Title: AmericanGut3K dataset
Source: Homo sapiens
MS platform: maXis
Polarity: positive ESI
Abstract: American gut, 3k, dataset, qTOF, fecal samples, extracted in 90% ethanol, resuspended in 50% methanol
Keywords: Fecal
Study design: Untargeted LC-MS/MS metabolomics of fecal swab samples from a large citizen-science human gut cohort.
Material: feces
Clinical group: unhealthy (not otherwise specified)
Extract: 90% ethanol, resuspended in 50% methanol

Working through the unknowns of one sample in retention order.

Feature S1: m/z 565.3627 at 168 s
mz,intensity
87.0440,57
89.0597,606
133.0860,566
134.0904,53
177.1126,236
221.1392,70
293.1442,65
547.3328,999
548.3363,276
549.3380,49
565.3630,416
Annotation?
Fragments with one fitting formula: 89.0597 C4H9O2+, 87.0440 C4H7O2+.

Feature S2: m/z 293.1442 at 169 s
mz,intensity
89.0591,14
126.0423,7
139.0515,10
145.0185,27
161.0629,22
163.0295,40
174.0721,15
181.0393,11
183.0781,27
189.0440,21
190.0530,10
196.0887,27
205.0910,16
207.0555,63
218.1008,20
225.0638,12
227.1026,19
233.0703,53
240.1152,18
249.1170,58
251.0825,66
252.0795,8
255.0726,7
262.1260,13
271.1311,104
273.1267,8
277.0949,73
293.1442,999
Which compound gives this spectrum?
Likely calcium adduct ion: CaC15H25O3+. Estimated probability 0.55.

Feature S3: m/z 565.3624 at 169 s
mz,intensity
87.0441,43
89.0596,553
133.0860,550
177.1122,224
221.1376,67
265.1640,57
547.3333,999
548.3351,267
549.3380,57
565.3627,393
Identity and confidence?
Fragments with one fitting formula: 89.0596 C4H9O2+.

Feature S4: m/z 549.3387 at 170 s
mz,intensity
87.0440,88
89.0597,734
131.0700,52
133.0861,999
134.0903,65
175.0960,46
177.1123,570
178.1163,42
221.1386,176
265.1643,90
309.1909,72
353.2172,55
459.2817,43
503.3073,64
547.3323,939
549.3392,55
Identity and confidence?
Fragments with one fitting formula: 131.0700 C6H11O3+, 89.0597 C4H9O2+, 87.0440 C4H7O2+.

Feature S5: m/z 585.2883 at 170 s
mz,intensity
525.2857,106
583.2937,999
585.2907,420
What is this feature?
Ion formula probably C24H50KO13+. This scan alone may not settle the call. Some main peaks are unassigned, so the spectrum may be mixed.

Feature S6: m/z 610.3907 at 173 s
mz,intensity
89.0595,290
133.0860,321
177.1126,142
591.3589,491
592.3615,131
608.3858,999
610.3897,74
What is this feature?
Fragments with one fitting formula: 89.0595 C4H9O2+.

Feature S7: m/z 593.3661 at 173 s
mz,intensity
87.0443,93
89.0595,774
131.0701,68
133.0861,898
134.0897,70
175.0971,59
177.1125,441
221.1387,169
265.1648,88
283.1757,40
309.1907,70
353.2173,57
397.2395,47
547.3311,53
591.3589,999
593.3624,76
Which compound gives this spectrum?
Fragments with one fitting formula: 131.0701 C6H11O3+, 89.0595 C4H9O2+, 87.0443 C4H7O2+.

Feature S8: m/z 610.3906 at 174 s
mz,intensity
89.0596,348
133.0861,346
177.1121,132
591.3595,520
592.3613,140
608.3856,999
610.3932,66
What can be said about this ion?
Fragments with one fitting formula: 89.0596 C4H9O2+.

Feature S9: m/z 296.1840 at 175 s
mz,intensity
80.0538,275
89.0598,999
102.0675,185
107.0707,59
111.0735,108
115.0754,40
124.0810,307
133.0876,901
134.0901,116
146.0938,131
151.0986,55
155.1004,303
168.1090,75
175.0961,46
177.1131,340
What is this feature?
Fragments with one fitting formula: 107.0707 C4H11O3+, 89.0598 C4H9O2+.

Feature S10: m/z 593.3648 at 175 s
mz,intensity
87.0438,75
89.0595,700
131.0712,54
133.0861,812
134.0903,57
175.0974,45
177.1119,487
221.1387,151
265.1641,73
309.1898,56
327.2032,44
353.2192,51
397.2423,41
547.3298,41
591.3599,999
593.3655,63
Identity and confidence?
Fragments with one fitting formula: 89.0595 C4H9O2+, 87.0438 C4H7O2+.

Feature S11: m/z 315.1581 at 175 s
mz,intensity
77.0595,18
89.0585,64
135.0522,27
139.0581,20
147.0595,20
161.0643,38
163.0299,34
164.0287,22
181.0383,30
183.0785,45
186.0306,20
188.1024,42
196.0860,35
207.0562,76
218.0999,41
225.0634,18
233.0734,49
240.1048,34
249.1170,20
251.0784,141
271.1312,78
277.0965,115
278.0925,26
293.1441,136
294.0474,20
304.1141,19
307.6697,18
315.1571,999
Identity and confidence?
Fragments with one fitting formula: 77.0595 C3H9O2+.

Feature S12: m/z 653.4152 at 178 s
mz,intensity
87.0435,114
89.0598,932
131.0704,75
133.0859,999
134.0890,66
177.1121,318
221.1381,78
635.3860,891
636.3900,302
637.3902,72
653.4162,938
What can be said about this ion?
Fragments with one fitting formula: 131.0704 C6H11O3+, 89.0598 C4H9O2+, 87.0435 C4H7O2+.

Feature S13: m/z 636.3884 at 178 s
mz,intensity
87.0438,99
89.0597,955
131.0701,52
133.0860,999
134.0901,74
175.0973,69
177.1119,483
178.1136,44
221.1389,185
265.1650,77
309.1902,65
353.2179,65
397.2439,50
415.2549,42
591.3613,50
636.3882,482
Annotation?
Fragments with one fitting formula: 131.0701 C6H11O3+, 89.0597 C4H9O2+, 87.0438 C4H7O2+.

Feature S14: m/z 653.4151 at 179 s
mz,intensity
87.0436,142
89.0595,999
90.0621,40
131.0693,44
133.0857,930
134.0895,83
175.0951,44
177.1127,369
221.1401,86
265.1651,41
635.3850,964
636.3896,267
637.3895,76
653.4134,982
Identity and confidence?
Fragments with one fitting formula: 89.0595 C4H9O2+, 87.0436 C4H7O2+.

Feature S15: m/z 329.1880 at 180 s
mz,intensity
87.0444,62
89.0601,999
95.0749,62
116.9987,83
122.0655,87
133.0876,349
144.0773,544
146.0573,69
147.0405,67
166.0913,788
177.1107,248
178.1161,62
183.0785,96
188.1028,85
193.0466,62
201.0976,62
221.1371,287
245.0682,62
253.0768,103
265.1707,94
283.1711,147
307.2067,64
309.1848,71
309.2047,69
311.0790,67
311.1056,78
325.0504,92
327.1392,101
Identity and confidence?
Fragments with one fitting formula: 89.0601 C4H9O2+, 87.0444 C4H7O2+.

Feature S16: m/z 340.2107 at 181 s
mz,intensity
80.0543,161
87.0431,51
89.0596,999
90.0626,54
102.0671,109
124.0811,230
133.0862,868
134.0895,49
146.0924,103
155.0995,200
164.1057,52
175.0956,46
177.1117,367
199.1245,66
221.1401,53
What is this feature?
Fragments with one fitting formula: 146.0924 C5H12N3O2+, 89.0596 C4H9O2+.

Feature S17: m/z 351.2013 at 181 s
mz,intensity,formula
87.0440,51,C4H7O2+
89.0595,999,C4H9O2+
90.0639,95,
133.0863,752,
134.0893,59,
144.0767,475,
155.1001,93,
166.0901,375,
177.1115,294,C8H17O4+
178.1160,66,
188.1041,348,
199.1283,42,
210.1174,148,
221.1399,125,
232.1321,49,
239.1546,60,
283.1730,76,
351.1970,52,
Identity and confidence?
C16H31O8+; most likely C16H30O8 as [M+H]+. No structure assigned. This scan alone may not settle the call. Estimated probability 0.72.

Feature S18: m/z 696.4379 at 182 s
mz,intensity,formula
87.0431,49,C4H7O2+
89.0600,251,C4H9O2+
131.0703,31,C6H11O3+
133.0863,363,
134.0894,20,
175.0958,17,C8H15O4+
177.1118,92,C8H17O4+
221.1387,24,C10H21O5+
309.1937,17,
679.4114,259,C30H63O16+ (NH3 lost)
680.4153,92,
681.4160,21,
696.4383,999,C30H66NO16+ precursor
Identity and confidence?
Likely HO-PEG15-OH, OCCOCCOCCOCCOCCOCCOCCOCCOCCOCCOCCOCCOCCOCCOCCO (C30H62O16, [M+NH4]+). Estimated probability 0.76.
Structure candidates for C30H62O16 [M+NH4]+, most likely first: HO-PEG15-OH, OCCOCCOCCOCCOCCOCCOCCOCCOCCOCCOCCOCCOCCOCCOCCO (0.76); none of these (0.24)

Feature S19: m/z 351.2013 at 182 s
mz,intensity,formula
89.0597,999,C4H9O2+
124.0837,49,
133.0862,532,
134.0887,77,
144.0777,364,
166.0907,484,
177.1120,337,C8H17O4+
188.1040,322,
210.1187,74,
221.1380,137,C10H21O5+
232.1306,61,
283.1791,42,
351.2012,48,C16H31O8+ precursor
Best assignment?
C16H31O8+; most likely C16H30O8 as [M+H]+. No structure assigned. This scan alone may not settle the call. Estimated probability 0.71.
